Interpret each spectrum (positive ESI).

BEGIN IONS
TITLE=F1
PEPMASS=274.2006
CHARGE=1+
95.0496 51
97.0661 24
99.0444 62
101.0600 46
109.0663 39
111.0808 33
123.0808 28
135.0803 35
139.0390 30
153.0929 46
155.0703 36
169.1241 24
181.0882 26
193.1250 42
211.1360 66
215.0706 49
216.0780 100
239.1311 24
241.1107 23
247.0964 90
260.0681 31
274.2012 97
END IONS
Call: Best ion formula, uncertain: C14H28NO4+. This scan alone may not settle the call. Some main peaks are unassigned, so the spectrum may be mixed. Observed at 1.9 min.

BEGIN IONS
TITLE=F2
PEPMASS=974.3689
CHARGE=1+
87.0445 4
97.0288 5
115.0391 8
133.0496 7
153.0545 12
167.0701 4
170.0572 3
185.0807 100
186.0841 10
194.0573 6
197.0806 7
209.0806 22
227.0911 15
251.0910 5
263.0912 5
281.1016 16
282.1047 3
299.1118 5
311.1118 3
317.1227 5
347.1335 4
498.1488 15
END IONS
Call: Main product ions: 498.1488 C36H20NO2+, 281.1016 C14H17O6+, 227.0911 C11H15O5+, 209.0806 C11H13O4+, 185.0807 C9H13O4+, 153.0545 C8H9O3+. Best ion formula, uncertain: C40H64NO26+. Observed at 1.9 min.

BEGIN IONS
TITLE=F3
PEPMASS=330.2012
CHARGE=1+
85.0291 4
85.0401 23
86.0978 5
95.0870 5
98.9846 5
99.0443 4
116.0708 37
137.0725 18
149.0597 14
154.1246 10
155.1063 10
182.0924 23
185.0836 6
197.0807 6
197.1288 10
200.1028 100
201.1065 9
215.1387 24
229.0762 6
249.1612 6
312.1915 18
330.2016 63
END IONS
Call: Neutral losses: H2O to 312.1915. Formula candidates: C15H28N3O5+ (score 0.76, explains 70%). Top candidate: [M+H]+ of C15H27N3O5. Under C15H28N3O5+: peaks explained: 215.1387 C10H19N2O3+, 200.1028 C8H14N3O3+, 116.0708 C5H10NO2+, 85.0401 C3H5N2O+. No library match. Observed at 1.9 min.

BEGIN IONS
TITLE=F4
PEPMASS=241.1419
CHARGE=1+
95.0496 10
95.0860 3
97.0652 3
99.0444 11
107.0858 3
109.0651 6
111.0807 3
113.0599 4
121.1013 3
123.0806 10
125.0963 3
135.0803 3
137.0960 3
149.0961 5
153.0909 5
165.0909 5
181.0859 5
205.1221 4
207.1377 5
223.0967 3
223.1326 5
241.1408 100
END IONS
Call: Neutral losses: H2O to 223.1326, 2 H2O to 205.1221. By mass alone: 109.0651 C7H9O+, 99.0444 C5H7O2+, 95.0496 C6H7O+. No confident formula. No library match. Observed at 1.9 min.

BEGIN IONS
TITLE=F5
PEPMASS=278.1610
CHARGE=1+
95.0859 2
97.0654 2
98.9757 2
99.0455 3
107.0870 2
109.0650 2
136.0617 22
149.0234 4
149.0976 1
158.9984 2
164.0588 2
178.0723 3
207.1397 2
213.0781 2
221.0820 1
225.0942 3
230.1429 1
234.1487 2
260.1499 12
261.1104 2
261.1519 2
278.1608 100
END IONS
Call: Neutral losses: H2O to 260.1499. By mass alone: 136.0617 C5H6N5+, 97.0654 C6H9O+, 95.0859 C7H11+. Formula candidates: C13H20N5O2+ (score 0.21, explains 41%). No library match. Observed at 2.0 min.

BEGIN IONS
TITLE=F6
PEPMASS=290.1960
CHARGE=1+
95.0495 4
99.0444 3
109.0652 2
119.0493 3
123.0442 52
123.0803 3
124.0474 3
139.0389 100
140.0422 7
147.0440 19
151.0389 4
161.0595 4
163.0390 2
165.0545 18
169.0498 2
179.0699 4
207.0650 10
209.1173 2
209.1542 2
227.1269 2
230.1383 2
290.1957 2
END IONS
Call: Best ion formula, uncertain: C14H28NO5+. This ion alone may not settle the call. Observed at 2.0 min.

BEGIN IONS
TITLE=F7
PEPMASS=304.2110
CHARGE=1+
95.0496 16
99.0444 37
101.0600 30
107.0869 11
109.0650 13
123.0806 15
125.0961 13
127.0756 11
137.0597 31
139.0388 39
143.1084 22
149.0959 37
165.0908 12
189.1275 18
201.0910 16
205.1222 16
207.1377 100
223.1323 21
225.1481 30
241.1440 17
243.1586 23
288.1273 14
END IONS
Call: Ion C15H30NO5+, likely [M+NH4]+ of C15H26O5; structure open. This scan alone may not settle the call. Observed at 2.0 min.

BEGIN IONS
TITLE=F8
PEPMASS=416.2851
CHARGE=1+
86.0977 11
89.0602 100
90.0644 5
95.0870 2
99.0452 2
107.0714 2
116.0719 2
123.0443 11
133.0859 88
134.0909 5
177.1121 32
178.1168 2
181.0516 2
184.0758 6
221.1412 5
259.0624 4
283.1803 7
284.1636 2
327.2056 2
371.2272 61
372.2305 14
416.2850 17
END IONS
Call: Neutral losses: C2H7N to 371.2272. Assigned ions: 133.0859 C6H13O3+, 89.0602 C4H9O2+. Ion C18H42NO9+, likely [M+NH4]+ of C18H38O9; structure open. Class: Organooxygen compounds. Observed at 2.0 min.
Ranked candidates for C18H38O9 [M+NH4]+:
41% 3,6,9,12,15,18,21,24-octaoxahexacosan-1-ol, CCOCCOCCOCCOCCOCCOCCOCCOCCO
59% not listed

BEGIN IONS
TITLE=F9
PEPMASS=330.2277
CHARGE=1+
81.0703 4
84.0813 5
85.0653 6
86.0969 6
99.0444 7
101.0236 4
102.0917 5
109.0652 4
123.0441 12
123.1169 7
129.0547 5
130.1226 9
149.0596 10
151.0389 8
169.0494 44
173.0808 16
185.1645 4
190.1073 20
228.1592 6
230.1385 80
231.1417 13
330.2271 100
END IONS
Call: Ion C17H32NO5+, likely [M+H]+ of C17H31NO5; structure open. This scan alone may not settle the call. Observed at 2.1 min.
Ranked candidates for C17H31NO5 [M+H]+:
11% CCOC(=O)CCC(=O)OCCN1C(C)(C)CC(O)CC1(C)C (in silico)
6% CCOC(=O)CCC(=O)OC(C)N1C(C)(C)CC(O)CC1(C)C
83% not listed

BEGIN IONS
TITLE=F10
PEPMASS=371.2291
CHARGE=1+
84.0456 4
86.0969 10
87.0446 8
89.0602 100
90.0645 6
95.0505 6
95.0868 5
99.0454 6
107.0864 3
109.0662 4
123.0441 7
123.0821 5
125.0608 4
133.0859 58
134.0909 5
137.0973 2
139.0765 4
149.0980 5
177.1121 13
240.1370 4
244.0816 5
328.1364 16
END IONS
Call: By mass alone: 133.0859 C6H13O3+, 89.0602 C4H9O2+, 86.0969 C5H12N+. No confident formula. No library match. Observed at 2.1 min.

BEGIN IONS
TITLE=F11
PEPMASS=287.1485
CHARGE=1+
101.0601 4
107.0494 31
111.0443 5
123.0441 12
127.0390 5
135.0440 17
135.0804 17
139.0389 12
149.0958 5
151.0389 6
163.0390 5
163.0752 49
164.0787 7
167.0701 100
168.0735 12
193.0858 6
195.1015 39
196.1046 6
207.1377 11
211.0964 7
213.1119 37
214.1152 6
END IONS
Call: Fragment formulas: 213.1119 C11H17O4+, 195.1015 C11H15O3+, 167.0701 C9H11O3+. Ion C14H23O6+, likely [M+H]+ of C14H22O6; structure open. Observed at 2.1 min.
Ranked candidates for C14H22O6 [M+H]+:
14% COc1cc(CCCO)cc(OC)c1OC(CO)CO
86% not listed

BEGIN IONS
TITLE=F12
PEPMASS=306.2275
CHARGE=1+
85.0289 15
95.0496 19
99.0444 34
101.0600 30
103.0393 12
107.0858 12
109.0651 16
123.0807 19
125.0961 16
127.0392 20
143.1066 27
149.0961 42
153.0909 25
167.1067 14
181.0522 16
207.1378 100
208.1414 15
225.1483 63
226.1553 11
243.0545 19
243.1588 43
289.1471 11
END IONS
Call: Assigned ions: 243.1588 C13H23O4+, 225.1483 C13H21O3+, 207.1378 C13H19O2+, 149.0961 C10H13O+. Ion C15H32NO5+, likely [M+NH4]+ of C15H28O5; structure open. Observed at 2.1 min.

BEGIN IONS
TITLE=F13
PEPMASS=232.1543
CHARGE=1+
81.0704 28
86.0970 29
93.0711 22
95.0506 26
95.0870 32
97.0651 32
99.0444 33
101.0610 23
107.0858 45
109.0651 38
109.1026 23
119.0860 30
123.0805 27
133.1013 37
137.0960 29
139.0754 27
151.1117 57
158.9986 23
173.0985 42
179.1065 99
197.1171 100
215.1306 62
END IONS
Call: Neutral losses: H2O + NH3 to 197.1171, C6H10O4 to 86.0970. Assigned ions: 197.1171 C11H17O3+, 179.1065 C11H15O2+, 151.1117 C10H15O+, 133.1013 C10H13+, 109.0651 C7H9O+, 107.0858 C8H11+. The ion is C11H22NO4+. Observed at 2.1 min.

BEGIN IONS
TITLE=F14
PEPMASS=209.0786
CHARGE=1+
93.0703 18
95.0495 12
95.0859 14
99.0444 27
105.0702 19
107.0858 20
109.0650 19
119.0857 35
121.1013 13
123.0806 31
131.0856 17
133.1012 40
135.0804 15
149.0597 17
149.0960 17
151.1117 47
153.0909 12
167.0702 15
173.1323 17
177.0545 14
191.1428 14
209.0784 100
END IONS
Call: By mass alone: 109.0650 C7H9O+, 107.0858 C8H11+, 99.0444 C5H7O2+. No confident formula. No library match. Observed at 2.1 min.

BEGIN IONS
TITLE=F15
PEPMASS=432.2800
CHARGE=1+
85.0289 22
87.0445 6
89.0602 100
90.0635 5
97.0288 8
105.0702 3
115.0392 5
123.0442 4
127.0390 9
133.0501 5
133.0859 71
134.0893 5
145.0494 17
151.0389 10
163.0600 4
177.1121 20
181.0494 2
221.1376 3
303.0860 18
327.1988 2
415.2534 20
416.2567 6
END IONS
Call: Neutral losses: NH3 to 415.2534. Fragment formulas: 177.1121 C8H17O4+, 133.0859 C6H13O3+, 89.0602 C4H9O2+, 85.0289 C4H5O2+. [M+NH4]+ of C18H38O10, probably Nonaethylene glycol, OCCOCCOCCOCCOCCOCCOCCOCCOCCO. Class: Organooxygen compounds. Observed at 2.2 min.
Ranked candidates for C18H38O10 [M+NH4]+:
83% Nonaethylene glycol, OCCOCCOCCOCCOCCOCCOCCOCCOCCO
17% not listed

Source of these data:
Organism listed for the study: Bike
Instrument: Q Exactive
Study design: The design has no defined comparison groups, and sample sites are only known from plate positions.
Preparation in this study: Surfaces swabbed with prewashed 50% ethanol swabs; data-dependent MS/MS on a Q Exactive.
Run details: material: swab of bike, helmet or lock surface; setting: bike and helmet surfaces; extract: 50% ethanol swab
Data set: Wide MS Course Human Habitat Group 1
Repository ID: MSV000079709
